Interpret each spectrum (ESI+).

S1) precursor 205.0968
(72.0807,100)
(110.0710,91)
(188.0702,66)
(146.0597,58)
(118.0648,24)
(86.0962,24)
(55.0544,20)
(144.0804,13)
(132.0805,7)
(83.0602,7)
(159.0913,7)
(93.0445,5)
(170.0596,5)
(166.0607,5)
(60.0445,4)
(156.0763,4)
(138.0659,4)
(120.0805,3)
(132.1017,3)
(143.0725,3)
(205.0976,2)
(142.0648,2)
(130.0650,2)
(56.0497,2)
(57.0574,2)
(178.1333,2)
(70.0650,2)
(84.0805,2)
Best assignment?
Composition C11H13N2O2+; not identified further. RT = 123 s

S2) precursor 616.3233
(76.0214,100) <C2H6NS+>
(179.0480,75)
(162.0215,45) <C5H8NO3S+>
(309.2415,33) <C19H33O3+>
(308.0902,29)
(116.0162,28) <C4H6NOS+>
(71.0854,25) <C5H11+>
(487.2826,23) <C24H43N2O6S+>
(58.9951,23) <C2H3S+>
(277.2155,22) <C18H29O2+>
(84.0442,21) <C4H6NO+>
(469.2726,19) <C24H41N2O5S+>
(97.1009,19) <C7H13+>
(55.0544,19) <C4H7+>
(314.1547,18) <C10H24N3O8+>
(233.0584,18)
(313.1517,18) <C15H23NO6+•>
(144.0111,17) <C5H6NO2S+>
(142.0318,16) <C6H8NOS+>
(202.0836,16)
(125.0958,15) <C8H13O+>
(130.0496,15) <C5H8NO3+>
(616.3190,14) <C29H50N3O9S+ precursor>
(541.2925,13) <C27H45N2O7S+ (C2H5NO2 lost)>
(81.0697,13) <C6H9+>
(83.0854,12) <C6H11+>
(67.0542,12) <C5H7+>
(107.0853,12) <C8H11+>
Identity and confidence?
Best ion formula, uncertain: C29H50N3O9S+. Likely class: Carboxylic acids and derivatives. RT = 162 s.
Chance of each structure for C29H49N3O9S [M+H]+: CCCCCC(=O)CC(C=CCCCCCCCC(=O)OC)SCC(NC(=O)CCC(N)C(=O)O)C(=O)NCC(=O)O (in silico): 0.09; CCCCCC=CC(CC(=O)CCCCCCCC(=O)OC)SCC(NC(=O)CCC(N)C(=O)O)C(=O)NCC(=O)O (in silico): 0.05; something else: 0.86

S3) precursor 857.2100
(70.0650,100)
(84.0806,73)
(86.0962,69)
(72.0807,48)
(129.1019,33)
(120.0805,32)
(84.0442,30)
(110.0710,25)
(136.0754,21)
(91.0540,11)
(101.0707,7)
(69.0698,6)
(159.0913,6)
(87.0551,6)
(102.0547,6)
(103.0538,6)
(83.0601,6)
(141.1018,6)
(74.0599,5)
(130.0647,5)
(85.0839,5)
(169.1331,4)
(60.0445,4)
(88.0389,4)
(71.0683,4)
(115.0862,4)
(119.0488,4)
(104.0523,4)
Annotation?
Small ions: 159.0913 C10H11N2+, 141.1018 C7H13N2O+, 136.0754 C8H10NO+, 129.1019 C6H13N2O+, 120.0805 C8H10N+, 110.0710 C5H8N3+, 103.0538 C8H7+, 102.0547 C4H8NO2+, 101.0707 C4H9N2O+, 91.0540 C7H7+, 87.0551 C3H7N2O+, 86.0962 C5H12N+, 84.0806 C5H10N+, 84.0442 C4H6NO+, 83.0601 C4H7N2+, 74.0599 C3H8NO+, 72.0807 C4H10N+, 70.0650 C4H8N+, 69.0698 C5H9+. Possible markers: 136.0754 (tyrosine immonium), 120.0805 (phenylalanine immonium), 110.0710 (histidine immonium). No formula scored well. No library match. RT = 149 s

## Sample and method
Source: Mus musculus
Instrument: Q Exactive
Preparation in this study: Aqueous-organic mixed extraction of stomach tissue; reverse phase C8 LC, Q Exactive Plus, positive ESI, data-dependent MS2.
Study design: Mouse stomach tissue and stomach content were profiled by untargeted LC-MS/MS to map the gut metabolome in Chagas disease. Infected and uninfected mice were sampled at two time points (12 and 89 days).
Health: uninfected
Time: 12 days
Method: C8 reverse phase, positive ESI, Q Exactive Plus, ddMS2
Stomach position: middle
Material: stomach tissue
Study: Mice GIMap Stomach Positive
